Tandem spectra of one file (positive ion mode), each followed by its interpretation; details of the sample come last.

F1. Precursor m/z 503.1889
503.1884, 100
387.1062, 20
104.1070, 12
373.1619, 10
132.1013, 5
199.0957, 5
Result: Tentative composition C24H32NaO10+. This scan alone may not settle the call. It comes off at 1052 s.

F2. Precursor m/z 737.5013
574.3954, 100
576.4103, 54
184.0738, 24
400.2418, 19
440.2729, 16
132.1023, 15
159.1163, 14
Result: Tentative composition C36H74NaO13+. This ion alone may not settle the call. It comes off at 1059 s.

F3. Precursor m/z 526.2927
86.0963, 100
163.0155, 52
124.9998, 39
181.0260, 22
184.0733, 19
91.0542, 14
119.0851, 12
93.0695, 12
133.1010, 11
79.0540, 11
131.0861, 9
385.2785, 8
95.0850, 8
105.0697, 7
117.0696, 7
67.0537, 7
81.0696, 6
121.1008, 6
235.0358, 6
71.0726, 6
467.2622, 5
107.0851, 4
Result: Tentative composition C27H45NO7P+. Likely class: Glycerophospholipids. It comes off at 1062 s.

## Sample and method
Source given for the study: environmental samples
MS platform: Q Exactive
Study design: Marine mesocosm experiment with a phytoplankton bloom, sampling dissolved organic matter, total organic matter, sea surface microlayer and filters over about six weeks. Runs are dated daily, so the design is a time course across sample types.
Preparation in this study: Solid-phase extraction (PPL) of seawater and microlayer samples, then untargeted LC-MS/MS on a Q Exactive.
Extract: solid-phase extraction (PPL)
Material: total organic matter
Setting: seaspray mesocosm
Data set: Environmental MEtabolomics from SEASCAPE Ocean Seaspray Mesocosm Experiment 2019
